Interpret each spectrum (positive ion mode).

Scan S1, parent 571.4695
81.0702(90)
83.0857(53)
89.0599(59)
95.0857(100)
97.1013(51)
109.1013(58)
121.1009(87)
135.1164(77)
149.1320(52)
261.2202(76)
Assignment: Small ions: 121.1009 C9H13+, 109.1013 C8H13+, 97.1013 C7H13+, 95.0857 C7H11+, 89.0599 C4H9O2+, 83.0857 C6H11+, 81.0702 C6H9+. Often a marker: 89.0599 (polyethylene glycol unit); isomers are possible. tR 1187 s.

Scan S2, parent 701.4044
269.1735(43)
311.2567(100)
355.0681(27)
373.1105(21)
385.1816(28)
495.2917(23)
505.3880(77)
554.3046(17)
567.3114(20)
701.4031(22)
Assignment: No annotation. tR 1188 s.

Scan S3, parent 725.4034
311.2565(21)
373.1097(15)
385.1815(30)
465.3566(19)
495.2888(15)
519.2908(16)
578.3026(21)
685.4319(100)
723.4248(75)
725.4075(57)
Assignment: Unassigned. tR 1189 s.

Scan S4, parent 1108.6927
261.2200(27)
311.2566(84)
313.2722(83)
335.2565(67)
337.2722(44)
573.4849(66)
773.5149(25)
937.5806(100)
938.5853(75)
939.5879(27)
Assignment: Not annotated. tR 1190 s.

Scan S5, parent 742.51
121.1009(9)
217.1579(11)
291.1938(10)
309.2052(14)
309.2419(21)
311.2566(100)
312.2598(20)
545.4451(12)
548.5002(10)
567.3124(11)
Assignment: Small ions: 121.1009 C9H13+. tR 1190 s.

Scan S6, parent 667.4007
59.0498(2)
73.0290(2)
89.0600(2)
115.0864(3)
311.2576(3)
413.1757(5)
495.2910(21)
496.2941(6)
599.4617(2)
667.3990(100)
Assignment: Small ions: 115.0864 C5H11N2O+, 89.0600 C4H9O2+, 73.0290 C3H5O2+, 59.0498 C3H7O+. tR 1192 s.

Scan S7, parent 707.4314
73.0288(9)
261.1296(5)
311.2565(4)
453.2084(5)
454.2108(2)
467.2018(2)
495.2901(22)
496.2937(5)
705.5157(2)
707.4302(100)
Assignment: Small ions: 73.0288 C3H5O2+. tR 1193 s.

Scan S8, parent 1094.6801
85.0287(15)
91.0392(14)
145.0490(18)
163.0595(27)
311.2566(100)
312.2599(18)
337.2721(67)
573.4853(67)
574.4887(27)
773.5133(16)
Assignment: Small ions: 91.0392 C3H7O3+, 85.0287 C4H5O2+. tR 1194 s.

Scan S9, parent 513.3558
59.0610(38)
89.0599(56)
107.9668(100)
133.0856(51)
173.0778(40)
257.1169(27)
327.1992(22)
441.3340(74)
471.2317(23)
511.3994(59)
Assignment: Small ions: 89.0599 C4H9O2+, 59.0610 C2H7N2+. Often a marker: 89.0599 (polyethylene glycol unit); isomers are possible. tR 1197 s.

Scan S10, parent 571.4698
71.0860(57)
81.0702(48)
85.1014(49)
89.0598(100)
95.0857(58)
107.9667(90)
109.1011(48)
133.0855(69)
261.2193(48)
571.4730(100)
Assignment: Small ions: 109.1011 C8H13+, 95.0857 C7H11+, 89.0598 C4H9O2+, 85.1014 C6H13+, 81.0702 C6H9+, 71.0860 C5H11+. Often a marker: 89.0598 (polyethylene glycol unit); isomers are possible. tR 1198 s.

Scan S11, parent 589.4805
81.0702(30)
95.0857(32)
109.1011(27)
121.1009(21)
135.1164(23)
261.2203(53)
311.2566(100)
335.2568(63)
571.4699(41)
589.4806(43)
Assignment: Small ions: 121.1009 C9H13+, 109.1011 C8H13+, 95.0857 C7H11+, 81.0702 C6H9+. tR 1199 s.

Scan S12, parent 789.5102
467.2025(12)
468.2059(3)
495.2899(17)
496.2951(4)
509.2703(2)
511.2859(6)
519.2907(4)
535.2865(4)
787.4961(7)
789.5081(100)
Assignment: Not annotated. tR 1199 s.

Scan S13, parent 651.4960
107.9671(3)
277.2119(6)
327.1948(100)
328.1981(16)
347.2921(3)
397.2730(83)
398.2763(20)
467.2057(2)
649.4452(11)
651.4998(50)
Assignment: Unassigned. tR 1200 s.

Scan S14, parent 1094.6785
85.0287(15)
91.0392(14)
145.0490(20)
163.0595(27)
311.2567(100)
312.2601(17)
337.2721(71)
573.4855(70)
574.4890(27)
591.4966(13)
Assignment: Small ions: 91.0392 C3H7O3+, 85.0287 C4H5O2+. tR 1200 s.

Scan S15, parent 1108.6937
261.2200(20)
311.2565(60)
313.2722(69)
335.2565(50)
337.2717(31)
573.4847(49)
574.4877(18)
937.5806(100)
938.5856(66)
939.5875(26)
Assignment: Unknown. tR 1202 s.

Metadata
Sample origin: Nostoc punctiforme
MS platform: Q Exactive
Preparation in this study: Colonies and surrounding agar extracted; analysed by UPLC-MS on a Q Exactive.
This injection: strain: ATCC 29133 (PCC 73102); genotype: wild type; extract: agar surrounding colonies
Project: Nostoc punctiforme ATCC 29133
Repository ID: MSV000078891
